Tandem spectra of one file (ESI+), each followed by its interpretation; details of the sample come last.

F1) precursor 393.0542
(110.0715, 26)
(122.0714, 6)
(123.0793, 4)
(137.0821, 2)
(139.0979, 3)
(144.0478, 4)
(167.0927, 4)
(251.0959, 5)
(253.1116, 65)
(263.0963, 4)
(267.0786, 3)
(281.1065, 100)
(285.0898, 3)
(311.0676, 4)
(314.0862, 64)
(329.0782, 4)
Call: By mass alone: 122.0714 C6H8N3+, 110.0715 C5H8N3+. Elutes at 3.5 min.

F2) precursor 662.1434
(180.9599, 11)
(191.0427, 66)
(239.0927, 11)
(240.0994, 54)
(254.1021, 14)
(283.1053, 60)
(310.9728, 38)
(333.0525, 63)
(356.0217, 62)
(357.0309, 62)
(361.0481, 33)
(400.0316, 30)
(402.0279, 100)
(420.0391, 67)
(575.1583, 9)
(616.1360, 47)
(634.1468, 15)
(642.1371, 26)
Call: Precursor loses HF to 642.1371, CO to 634.1468. Elutes at 3.3 min.

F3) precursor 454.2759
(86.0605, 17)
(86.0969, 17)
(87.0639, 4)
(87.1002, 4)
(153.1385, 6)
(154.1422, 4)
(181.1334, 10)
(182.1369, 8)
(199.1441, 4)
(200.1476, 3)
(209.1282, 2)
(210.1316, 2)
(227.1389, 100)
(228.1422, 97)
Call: By mass alone: 153.1385 C9H17N2+, 86.0969 C5H12N+, 86.0605 C4H8NO+. Elutes at 2.9 min.

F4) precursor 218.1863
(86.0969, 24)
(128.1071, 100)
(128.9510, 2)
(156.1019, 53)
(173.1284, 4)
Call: Best ion formula, uncertain: C10H24N3O2+. Confidence 0.73. Elutes at 2.4 min.
Fragment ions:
- 173.1284 C8H17N2O2+ (C2H7N lost)
- 128.1071 C7H14NO+ (C3H10N2O lost)
- 86.0969 C5H12N+

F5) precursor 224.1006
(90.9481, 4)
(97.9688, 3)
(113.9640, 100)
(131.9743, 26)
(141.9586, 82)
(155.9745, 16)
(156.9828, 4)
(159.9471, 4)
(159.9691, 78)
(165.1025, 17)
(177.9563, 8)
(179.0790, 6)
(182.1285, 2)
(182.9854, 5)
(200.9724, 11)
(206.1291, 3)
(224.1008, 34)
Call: Likely inorganic or metal-containing ion. Confidence 0.80. Elutes at 2.7 min.

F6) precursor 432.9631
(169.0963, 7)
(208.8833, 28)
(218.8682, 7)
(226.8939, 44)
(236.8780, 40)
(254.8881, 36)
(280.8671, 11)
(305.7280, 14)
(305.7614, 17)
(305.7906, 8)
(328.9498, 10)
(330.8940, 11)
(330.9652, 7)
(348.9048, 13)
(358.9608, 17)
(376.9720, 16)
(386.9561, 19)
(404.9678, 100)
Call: Likely inorganic or metal-containing ion. Confidence 0.80. Elutes at 2.3 min.

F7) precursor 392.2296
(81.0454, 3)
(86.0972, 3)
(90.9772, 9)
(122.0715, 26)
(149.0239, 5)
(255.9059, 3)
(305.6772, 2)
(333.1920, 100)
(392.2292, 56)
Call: By mass alone: 122.0715 C6H8N3+. Candidate ion formulas, none certain: C19H30N5O4+, score 0.24. Elutes at 3.4 min.

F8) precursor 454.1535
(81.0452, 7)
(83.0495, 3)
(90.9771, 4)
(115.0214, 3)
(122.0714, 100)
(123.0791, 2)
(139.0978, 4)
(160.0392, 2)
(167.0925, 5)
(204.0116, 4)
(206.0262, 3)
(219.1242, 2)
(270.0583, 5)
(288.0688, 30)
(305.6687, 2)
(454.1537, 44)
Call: By mass alone: 122.0714 C6H8N3+, 81.0452 C4H5N2+. Elutes at 3.5 min.

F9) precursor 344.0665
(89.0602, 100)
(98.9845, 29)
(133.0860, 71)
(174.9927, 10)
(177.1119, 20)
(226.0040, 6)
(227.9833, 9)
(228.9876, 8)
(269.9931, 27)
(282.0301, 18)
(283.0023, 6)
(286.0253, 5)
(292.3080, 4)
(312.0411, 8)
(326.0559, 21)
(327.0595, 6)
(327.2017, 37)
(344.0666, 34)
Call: Precursor loses H2O to 326.0559. By mass alone: 133.0860 C6H13O3+, 89.0602 C4H9O2+. Elutes at 2.9 min.

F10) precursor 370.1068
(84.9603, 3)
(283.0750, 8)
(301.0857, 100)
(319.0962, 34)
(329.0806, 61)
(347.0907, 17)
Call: Candidate ion formulas, none certain: C15H20N3O6S+, score 0.57; C23H16NO4+, score 0.29. Top candidate: [M+H]+ of C15H19N3O6S. Under C15H20N3O6S+: main product ions: 329.0806 C13H17N2O6S+, 301.0857 C12H17N2O5S+, 283.0750 C12H15N2O4S+. Elutes at 3.6 min.

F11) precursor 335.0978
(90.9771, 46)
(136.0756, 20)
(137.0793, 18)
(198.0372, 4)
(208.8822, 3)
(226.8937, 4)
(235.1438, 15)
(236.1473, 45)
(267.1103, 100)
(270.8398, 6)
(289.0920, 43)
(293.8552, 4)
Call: Precursor loses CH2O2 to 289.0920. By mass alone: 136.0756 C8H10NO+. Elutes at 3.6 min.

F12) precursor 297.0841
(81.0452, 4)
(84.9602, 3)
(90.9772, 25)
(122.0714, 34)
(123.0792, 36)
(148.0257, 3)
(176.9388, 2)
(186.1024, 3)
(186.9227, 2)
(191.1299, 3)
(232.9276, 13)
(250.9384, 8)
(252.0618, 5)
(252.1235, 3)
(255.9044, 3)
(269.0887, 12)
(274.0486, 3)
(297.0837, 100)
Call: Likely Cc1ncc(Cn2c(C)c(CCO)sc2=S)c(N)n1 (C12H16N4OS2, [M+H]+). Likely class: Diazines. Confidence 0.73. Elutes at 2.6 min.
Structure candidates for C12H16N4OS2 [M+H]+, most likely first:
- 73% Cc1ncc(Cn2c(C)c(CCO)sc2=S)c(N)n1
- 27% other
Fragment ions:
- 297.0837 C12H17N4OS2+ (precursor)
- 269.0887 C11H17N4S2+ (CO lost)
- 252.0618 C11H14N3S2+ (CH3NO lost)
- 191.1299 C10H15N4+
- 186.1024 C11H12N3+
- 148.0257 C5H10NS2+
- 123.0792 C6H9N3+•
- 122.0714 C6H8N3+ from *Cc1cnc(C)nc1N
- 81.0452 C4H5N2+

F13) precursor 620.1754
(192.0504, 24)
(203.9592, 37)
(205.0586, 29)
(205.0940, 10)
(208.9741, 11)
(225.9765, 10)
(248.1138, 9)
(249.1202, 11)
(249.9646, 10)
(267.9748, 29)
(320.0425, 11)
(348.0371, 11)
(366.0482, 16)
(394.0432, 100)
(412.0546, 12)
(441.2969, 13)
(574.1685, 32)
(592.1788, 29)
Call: Precursor loses CO to 592.1788, CH2O2 to 574.1685. Elutes at 2.8 min.

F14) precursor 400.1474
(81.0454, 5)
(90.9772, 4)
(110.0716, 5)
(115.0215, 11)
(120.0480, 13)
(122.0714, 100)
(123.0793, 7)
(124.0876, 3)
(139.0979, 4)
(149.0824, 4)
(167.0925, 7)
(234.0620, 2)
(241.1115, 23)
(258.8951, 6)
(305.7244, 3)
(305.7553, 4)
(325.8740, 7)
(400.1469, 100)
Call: By mass alone: 167.0925 C7H11N4O+, 122.0714 C6H8N3+. Elutes at 2.5 min.

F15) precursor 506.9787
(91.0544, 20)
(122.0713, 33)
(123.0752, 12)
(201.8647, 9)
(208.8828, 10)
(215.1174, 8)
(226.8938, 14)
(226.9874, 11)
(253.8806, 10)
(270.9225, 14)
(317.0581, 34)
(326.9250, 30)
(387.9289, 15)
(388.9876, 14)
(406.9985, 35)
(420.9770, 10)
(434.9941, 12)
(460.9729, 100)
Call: Likely inorganic or metal-containing ion. Confidence 0.65. Elutes at 3.6 min.

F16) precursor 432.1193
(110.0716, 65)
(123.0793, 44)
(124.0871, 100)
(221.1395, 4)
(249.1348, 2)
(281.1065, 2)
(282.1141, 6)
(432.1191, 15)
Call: By mass alone: 124.0871 C6H10N3+, 110.0716 C5H8N3+. Elutes at 2.7 min.

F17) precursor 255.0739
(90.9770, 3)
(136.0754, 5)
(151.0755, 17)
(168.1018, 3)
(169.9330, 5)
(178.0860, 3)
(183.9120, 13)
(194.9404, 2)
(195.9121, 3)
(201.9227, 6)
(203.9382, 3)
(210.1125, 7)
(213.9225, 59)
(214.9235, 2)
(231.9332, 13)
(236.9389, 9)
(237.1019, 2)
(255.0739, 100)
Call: Composition C12H12N2NaO3+; not identified further. Another ion of the same compound would help confirm this. Elutes at 3.1 min.

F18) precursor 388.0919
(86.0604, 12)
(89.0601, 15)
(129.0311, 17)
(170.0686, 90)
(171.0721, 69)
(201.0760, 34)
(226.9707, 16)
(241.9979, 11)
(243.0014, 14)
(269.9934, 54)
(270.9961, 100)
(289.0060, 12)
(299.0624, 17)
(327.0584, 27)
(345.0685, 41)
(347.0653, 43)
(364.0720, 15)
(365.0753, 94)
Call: By mass alone: 89.0601 C4H9O2+, 86.0604 C4H8NO+. Elutes at 2.8 min.

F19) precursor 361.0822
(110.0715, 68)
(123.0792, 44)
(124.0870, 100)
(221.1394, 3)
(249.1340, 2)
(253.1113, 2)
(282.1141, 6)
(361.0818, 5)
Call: By mass alone: 124.0870 C6H10N3+, 110.0715 C5H8N3+. Candidate ion formulas, none certain: C12H17N4O7S+, score 0.09. Elutes at 3.1 min.

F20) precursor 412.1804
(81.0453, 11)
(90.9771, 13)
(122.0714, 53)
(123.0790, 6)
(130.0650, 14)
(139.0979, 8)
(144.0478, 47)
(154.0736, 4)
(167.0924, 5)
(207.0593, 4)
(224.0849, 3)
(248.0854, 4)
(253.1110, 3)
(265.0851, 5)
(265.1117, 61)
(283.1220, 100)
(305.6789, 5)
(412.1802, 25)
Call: By mass alone: 139.0979 C6H11N4+, 130.0650 C9H8N+, 122.0714 C6H8N3+. Candidate ion formulas, none certain: C21H26N5O2S+, score 0.43. Elutes at 3.5 min.

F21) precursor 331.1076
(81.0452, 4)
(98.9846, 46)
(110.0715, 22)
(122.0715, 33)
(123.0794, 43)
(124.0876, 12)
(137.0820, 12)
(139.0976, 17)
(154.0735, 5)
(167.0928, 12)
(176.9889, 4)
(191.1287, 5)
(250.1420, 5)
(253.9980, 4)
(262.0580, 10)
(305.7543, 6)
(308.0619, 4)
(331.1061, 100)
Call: By mass alone: 167.0928 C7H11N4O+, 139.0976 C6H11N4+, 137.0820 C6H9N4+, 122.0715 C6H8N3+, 110.0715 C5H8N3+, 81.0452 C4H5N2+. Elutes at 2.7 min.

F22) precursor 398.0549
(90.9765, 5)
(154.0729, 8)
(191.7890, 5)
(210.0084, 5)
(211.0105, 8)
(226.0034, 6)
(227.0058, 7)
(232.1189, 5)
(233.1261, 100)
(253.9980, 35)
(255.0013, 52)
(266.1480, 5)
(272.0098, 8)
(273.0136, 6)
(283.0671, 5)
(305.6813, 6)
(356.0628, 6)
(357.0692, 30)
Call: Candidate ion formulas, none certain: C15H16F3KN3O2S+, score 0.49. Elutes at 3.5 min.

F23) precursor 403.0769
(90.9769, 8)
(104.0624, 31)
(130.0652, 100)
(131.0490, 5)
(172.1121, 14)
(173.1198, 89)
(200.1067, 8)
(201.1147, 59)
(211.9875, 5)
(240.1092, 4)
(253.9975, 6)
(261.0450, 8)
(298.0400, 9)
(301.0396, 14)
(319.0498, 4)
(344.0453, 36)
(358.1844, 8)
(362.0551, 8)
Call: By mass alone: 172.1121 C12H14N+, 130.0652 C9H8N+. Elutes at 3.8 min.

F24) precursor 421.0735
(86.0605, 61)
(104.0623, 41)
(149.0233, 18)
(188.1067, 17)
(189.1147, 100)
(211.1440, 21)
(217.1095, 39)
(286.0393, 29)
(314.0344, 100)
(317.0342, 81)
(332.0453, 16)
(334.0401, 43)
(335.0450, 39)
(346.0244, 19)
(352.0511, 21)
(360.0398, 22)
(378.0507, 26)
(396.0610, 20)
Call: By mass alone: 86.0605 C4H8NO+. Elutes at 3.3 min.

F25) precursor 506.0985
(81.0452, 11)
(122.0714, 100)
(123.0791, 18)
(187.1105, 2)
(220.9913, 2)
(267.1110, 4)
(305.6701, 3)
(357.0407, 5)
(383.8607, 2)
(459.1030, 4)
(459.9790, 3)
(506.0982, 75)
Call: By mass alone: 122.0714 C6H8N3+, 81.0452 C4H5N2+. Elutes at 3.6 min.

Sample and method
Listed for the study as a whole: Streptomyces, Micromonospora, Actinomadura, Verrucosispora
Acquired on: Q Exactive
Study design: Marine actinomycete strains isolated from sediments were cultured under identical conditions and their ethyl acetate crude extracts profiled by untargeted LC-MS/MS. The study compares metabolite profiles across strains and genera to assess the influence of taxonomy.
Strain: PTE-077
Material: bacterial culture crude extract
Time: 7 days
Extract: ethyl acetate
Medium: medium A1
Method: Q Exactive, C18, positive mode
Study: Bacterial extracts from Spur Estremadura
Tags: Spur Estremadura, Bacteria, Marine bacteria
